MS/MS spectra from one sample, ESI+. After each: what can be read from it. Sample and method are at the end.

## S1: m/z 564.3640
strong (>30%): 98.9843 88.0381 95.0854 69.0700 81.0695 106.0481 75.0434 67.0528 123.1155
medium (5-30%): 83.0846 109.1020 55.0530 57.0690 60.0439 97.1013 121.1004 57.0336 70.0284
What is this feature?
Formula candidates: C28H55NO8P+, score 0.52. Top candidate: [M+H]+ of C28H54NO8P. If C28H55NO8P+: assigned ions: 123.1155 C9H15+, 121.1004 C9H13+, 109.1020 C8H13+, 98.9843 H4O4P+, 97.1013 C7H13+, 95.0854 C7H11+, 88.0381 C3H6NO2+, 83.0846 C6H11+, 81.0695 C6H9+, 75.0434 C3H7O2+, 70.0284 C3H4NO+, 69.0700 C5H9+, 67.0528 C5H7+, 60.0439 C2H6NO+, 57.0690 C4H9+, 57.0336 C3H5O+, 55.0530 C4H7+. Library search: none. Eluted at 179 s.

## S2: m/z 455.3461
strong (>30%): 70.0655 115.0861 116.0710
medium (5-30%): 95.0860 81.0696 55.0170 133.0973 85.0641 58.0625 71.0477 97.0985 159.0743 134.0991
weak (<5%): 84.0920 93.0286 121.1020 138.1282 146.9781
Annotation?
Best ion formula, uncertain: C25H47N2O5+. Eluted at 151 s.
Fragment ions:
- m/z 138.1282 C9H16N+
- m/z 133.0973 C5H13N2O2+
- m/z 121.1020 C9H13+
- m/z 116.0710 C5H10NO2+
- m/z 115.0861 C5H11N2O+
- m/z 95.0860 C7H11+
- m/z 85.0641 C5H9O+
- m/z 81.0696 C6H9+
- m/z 71.0477 C4H7O+
- m/z 70.0655 C4H8N+
- m/z 55.0170 C3H3O+

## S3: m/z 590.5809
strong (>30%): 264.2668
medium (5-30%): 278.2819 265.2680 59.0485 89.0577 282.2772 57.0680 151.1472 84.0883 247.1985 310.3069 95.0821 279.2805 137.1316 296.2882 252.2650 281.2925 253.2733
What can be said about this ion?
Likely the lipid Cer 39:1;O2 (C39H77NO3, [M+H-H2O]+). A better scan would help confirm this. Eluted at 346 s.
Fragment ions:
- m/z 282.2772 C18H36NO+
- m/z 278.2819 C19H36N+
- m/z 264.2668 C18H34N+
- m/z 151.1472 C11H19+
- m/z 137.1316 C10H17+
- m/z 59.0485 C3H7O+

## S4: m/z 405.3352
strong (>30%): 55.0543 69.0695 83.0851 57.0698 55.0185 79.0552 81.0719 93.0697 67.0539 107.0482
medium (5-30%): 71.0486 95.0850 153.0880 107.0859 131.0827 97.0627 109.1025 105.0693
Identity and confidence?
Best ion formula, uncertain: C26H45O3+. Eluted at 250 s.
Fragment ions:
- m/z 109.1025 C8H13+
- m/z 107.0859 C8H11+
- m/z 107.0482 C7H7O+
- m/z 105.0693 C8H9+
- m/z 95.0850 C7H11+
- m/z 93.0697 C7H9+
- m/z 83.0851 C6H11+
- m/z 79.0552 C6H7+
- m/z 71.0486 C4H7O+
- m/z 69.0695 C5H9+
- m/z 67.0539 C5H7+
- m/z 57.0698 C4H9+
- m/z 55.0543 C4H7+
- m/z 55.0185 C3H3O+

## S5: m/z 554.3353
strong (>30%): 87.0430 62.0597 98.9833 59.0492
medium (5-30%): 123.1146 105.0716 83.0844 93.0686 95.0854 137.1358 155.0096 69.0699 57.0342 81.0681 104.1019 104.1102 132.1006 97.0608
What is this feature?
Fragments with one fitting formula: 95.0854 C7H11+, 87.0430 C4H7O2+, 83.0844 C6H11+, 69.0699 C5H9+, 62.0597 C2H8NO+, 59.0492 C3H7O+, 57.0342 C3H5O+. No formula scored well. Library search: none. Eluted at 188 s.

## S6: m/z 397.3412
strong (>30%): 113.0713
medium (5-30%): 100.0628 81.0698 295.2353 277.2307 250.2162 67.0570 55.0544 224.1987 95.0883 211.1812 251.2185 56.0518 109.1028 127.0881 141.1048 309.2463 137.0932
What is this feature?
Fragments with one fitting formula: 113.0713 C5H9N2O+, 81.0698 C6H9+, 55.0544 C4H7+. Formula candidates: C23H45N2O3+, score 0.40. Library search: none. Eluted at 186 s.

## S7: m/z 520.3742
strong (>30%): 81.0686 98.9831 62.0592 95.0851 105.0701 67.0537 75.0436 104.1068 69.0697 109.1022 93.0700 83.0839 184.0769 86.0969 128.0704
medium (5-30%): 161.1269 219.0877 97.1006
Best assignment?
Fragments with one fitting formula: 109.1022 C8H13+, 105.0701 C8H9+, 104.1068 C5H14NO+, 97.1006 C7H13+, 93.0700 C7H9+, 86.0969 C5H12N+, 83.0839 C6H11+, 75.0436 C3H7O2+, 69.0697 C5H9+, 62.0592 C2H8NO+. No formula scored well. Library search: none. Eluted at 187 s.

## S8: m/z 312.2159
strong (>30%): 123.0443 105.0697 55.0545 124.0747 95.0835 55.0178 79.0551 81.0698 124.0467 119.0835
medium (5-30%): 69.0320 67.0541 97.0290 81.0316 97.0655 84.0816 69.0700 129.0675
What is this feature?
Best ion formula, uncertain: C17H30NO4+. Eluted at 154 s.
Fragment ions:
- m/z 124.0747 C7H10NO+
- m/z 123.0443 C7H7O2+
- m/z 105.0697 C8H9+
- m/z 97.0655 C6H9O+
- m/z 97.0290 C5H5O2+
- m/z 84.0816 C5H10N+
- m/z 81.0698 C6H9+
- m/z 79.0551 C6H7+
- m/z 69.0700 C5H9+
- m/z 69.0320 C4H5O+
- m/z 67.0541 C5H7+
- m/z 55.0545 C4H7+
- m/z 55.0178 C3H3O+

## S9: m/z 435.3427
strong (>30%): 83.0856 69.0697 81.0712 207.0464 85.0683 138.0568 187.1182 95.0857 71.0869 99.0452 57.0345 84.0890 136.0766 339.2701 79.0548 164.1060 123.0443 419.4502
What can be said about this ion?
Fragments with one fitting formula: 136.0766 C8H10NO+, 99.0452 C5H7O2+, 95.0857 C7H11+, 83.0856 C6H11+, 81.0712 C6H9+, 79.0548 C6H7+, 71.0869 C5H11+, 69.0697 C5H9+, 57.0345 C3H5O+. No formula scored well. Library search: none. Eluted at 249 s.

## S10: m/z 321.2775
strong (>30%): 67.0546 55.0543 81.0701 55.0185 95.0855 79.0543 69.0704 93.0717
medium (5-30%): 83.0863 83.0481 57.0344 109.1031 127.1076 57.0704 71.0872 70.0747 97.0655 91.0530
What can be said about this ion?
Tentatively the lipid FA 21:3 (C21H36O2, [M+H]+). Eluted at 239 s.
Fragment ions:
- m/z 97.0655 C6H9O+
- m/z 95.0855 C7H11+
- m/z 91.0530 C7H7+
- m/z 83.0863 C6H11+
- m/z 83.0481 C5H7O+
- m/z 81.0701 C6H9+
- m/z 79.0543 C6H7+
- m/z 69.0704 C5H9+
- m/z 67.0546 C5H7+
- m/z 57.0704 C4H9+
- m/z 57.0344 C3H5O+
- m/z 55.0543 C4H7+
- m/z 55.0185 C3H3O+

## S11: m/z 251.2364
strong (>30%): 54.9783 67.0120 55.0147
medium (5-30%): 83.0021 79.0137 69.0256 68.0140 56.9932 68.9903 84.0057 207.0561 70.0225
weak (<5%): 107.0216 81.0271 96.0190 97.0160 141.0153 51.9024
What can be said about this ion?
Best ion formula, uncertain: C17H31O+. A better scan would help confirm this. Some main peaks are unassigned, so the spectrum may be mixed. Eluted at 210 s.

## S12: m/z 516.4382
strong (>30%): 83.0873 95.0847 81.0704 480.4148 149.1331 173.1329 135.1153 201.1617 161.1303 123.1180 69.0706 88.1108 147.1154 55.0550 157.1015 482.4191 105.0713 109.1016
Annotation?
Mass differences fit 2 H2O to 480.4148. Fragments with one fitting formula: 173.1329 C13H17+, 157.1015 C12H13+, 149.1331 C11H17+, 123.1180 C9H15+, 109.1016 C8H13+, 88.1108 C5H14N+, 81.0704 C6H9+, 69.0706 C5H9+, 55.0550 C4H7+. No formula scored well. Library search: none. Eluted at 271 s.

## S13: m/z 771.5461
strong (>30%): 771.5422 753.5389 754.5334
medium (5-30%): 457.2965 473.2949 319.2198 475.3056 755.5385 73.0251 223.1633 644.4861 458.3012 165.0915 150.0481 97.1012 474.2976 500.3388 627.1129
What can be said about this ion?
Mass differences fit H2O to 753.5389. Fragments with one fitting formula: 97.1012 C7H13+. No formula scored well. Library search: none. Eluted at 251 s.

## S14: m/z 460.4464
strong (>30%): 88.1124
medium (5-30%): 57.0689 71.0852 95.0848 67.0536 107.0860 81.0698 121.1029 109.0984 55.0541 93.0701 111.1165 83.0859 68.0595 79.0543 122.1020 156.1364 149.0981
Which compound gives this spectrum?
Fragments with one fitting formula: 111.1165 C8H15+, 107.0860 C8H11+, 93.0701 C7H9+, 88.1124 C5H14N+, 83.0859 C6H11+, 81.0698 C6H9+, 79.0543 C6H7+, 71.0852 C5H11+, 57.0689 C4H9+, 55.0541 C4H7+. Formula candidates: C31H58NO+, score 0.14. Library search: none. Eluted at 289 s.

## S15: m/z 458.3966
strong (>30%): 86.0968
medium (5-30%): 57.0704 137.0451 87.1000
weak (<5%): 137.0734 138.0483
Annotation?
Formula candidates: C30H52NO2+, score 0.72. Top candidate: [M+H]+ of C30H51NO2. If C30H52NO2+: fragments: 86.0968 C5H12N+, 57.0704 C4H9+. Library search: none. Eluted at 183 s.

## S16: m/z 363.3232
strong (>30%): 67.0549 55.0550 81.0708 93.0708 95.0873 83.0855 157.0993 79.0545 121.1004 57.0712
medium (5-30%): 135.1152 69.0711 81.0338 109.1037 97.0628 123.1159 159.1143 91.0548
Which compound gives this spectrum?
Fragments with one fitting formula: 93.0708 C7H9+, 91.0548 C7H7+, 83.0855 C6H11+, 81.0708 C6H9+, 79.0545 C6H7+, 69.0711 C5H9+, 67.0549 C5H7+, 57.0712 C4H9+, 55.0550 C4H7+. No formula scored well. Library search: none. Eluted at 271 s.

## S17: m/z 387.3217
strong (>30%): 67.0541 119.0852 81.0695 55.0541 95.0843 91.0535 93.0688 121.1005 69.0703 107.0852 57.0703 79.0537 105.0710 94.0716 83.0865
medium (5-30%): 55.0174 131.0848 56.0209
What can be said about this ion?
The ion is C26H43O2+. A better scan would help confirm this. Eluted at 215 s.
Fragment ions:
- m/z 131.0848 C10H11+
- m/z 121.1005 C9H13+
- m/z 119.0852 C9H11+
- m/z 107.0852 C8H11+
- m/z 105.0710 C8H9+
- m/z 95.0843 C7H11+
- m/z 93.0688 C7H9+
- m/z 91.0535 C7H7+
- m/z 83.0865 C6H11+
- m/z 81.0695 C6H9+
- m/z 79.0537 C6H7+
- m/z 69.0703 C5H9+
- m/z 67.0541 C5H7+
- m/z 57.0703 C4H9+
- m/z 55.0541 C4H7+
- m/z 55.0174 C3H3O+

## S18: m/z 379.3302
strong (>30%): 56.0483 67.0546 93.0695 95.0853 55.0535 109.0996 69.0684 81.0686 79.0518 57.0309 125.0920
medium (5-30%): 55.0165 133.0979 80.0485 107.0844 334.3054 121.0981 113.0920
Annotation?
Formula candidates: C23H43N2O2+, score 0.54. Top candidate: [M+H]+ of C23H42N2O2. If C23H43N2O2+: main product ions: 133.0979 C5H13N2O2+, 121.0981 C4H13N2O2+, 109.0996 C8H13+, 107.0844 C8H11+, 95.0853 C7H11+, 93.0695 C7H9+, 81.0686 C6H9+, 80.0485 C5H6N+, 69.0684 C5H9+, 67.0546 C5H7+, 56.0483 C3H6N+, 55.0535 C4H7+, 55.0165 C3H3O+. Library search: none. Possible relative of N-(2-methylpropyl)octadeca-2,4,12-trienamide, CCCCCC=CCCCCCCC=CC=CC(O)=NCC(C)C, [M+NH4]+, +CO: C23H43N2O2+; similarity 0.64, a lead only. Eluted at 190 s.

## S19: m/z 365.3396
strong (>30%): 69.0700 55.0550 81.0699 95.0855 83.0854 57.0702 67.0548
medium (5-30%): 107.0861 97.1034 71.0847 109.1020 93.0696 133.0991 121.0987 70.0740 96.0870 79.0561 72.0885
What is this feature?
Best ion formula, uncertain: C24H45O2+. Eluted at 274 s.
Fragment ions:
- m/z 109.1020 C8H13+
- m/z 107.0861 C8H11+
- m/z 95.0855 C7H11+
- m/z 93.0696 C7H9+
- m/z 83.0854 C6H11+
- m/z 81.0699 C6H9+
- m/z 71.0847 C5H11+
- m/z 69.0700 C5H9+
- m/z 67.0548 C5H7+
- m/z 57.0702 C4H9+
- m/z 55.0550 C4H7+

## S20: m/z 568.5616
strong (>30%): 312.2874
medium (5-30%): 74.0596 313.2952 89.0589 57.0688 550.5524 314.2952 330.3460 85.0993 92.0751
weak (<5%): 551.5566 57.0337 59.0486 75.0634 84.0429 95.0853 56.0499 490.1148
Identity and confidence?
Formula candidates: C36H74NO3+, score 0.90. Top candidate: [M+H]+ of C36H73NO3. If C36H74NO3+: fragment formulas: 550.5524 C36H72NO2+, 312.2874 C19H38NO2+, 74.0596 C3H8NO+, 57.0688 C4H9+, 57.0337 C3H5O+. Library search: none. Eluted at 326 s.

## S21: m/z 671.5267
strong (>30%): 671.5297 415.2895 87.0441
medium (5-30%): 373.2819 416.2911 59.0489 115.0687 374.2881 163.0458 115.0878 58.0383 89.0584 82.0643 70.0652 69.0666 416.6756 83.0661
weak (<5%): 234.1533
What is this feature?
Fragments with one fitting formula: 115.0878 C5H11N2O+, 89.0584 C4H9O2+, 87.0441 C4H7O2+, 70.0652 C4H8N+, 59.0489 C3H7O+. No formula scored well. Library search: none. Eluted at 290 s.

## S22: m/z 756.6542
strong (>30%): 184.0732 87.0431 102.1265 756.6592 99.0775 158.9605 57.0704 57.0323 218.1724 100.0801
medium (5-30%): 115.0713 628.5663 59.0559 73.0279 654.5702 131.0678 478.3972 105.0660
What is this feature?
Fragments with one fitting formula: 102.1265 C6H16N+, 87.0431 C4H7O2+, 73.0279 C3H5O2+, 57.0704 C4H9+, 57.0323 C3H5O+. No formula scored well. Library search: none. Eluted at 360 s.

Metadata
Study organism: Marine sponges, algae and tunicates
Study design: The study prioritised one sponge extract containing a new alkaloid family.
This injection: extract: n-BuOH partition of EtOH extract; method: UPLC-QTOF MS/MS, Agilent 6545; material: marine sponge n-BuOH extract
Project: Marine Specimens Lab
